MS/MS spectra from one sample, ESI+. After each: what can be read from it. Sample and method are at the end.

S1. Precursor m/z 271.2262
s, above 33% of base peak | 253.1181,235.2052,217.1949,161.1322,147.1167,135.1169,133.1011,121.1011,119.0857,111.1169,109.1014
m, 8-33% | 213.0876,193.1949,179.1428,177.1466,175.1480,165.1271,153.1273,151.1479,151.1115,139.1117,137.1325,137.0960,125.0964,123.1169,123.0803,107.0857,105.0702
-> Fragments with one fitting formula: 153.1273 C10H17O+, 151.1479 C11H19+, 139.1117 C9H15O+, 137.1325 C10H17+, 125.0964 C8H13O+, 123.1169 C9H15+, 111.1169 C8H15+, 109.1014 C8H13+. No formula scored well. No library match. RT = 4.0 min

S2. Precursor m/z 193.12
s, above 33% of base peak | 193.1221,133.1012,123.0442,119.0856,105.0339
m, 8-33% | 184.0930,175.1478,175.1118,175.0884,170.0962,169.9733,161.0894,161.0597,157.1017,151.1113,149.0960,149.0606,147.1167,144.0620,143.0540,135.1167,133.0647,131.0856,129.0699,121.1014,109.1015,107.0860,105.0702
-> Fragments with one fitting formula: 149.0960 C10H13O+, 121.1014 C9H13+, 119.0856 C9H11+, 109.1015 C8H13+. No formula scored well. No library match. RT = 4.0 min

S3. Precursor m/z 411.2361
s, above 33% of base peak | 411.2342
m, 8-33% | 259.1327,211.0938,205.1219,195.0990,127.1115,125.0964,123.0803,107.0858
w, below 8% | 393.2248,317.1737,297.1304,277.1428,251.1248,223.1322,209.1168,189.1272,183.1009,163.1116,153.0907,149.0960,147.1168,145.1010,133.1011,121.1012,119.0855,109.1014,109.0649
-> Fragments with one fitting formula: 163.1116 C11H15O+, 149.0960 C10H13O+, 147.1168 C11H15+, 145.1010 C11H13+, 133.1011 C10H13+, 125.0964 C8H13O+, 123.0803 C8H11O+, 121.1012 C9H13+, 119.0855 C9H11+, 109.1014 C8H13+, 109.0649 C7H9O+, 107.0858 C8H11+. No formula scored well. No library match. RT = 4.0 min

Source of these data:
Listed for the study as a whole: Homo sapiens, Felis catus
Instrument: qExactive
Preparation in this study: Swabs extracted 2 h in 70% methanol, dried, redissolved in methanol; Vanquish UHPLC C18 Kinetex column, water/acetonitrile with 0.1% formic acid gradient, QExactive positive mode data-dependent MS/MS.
Extract: 70% methanol swab extract
Method: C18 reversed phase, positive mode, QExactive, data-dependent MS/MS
Title: Fermentation Festival Samples GNPS
Accession: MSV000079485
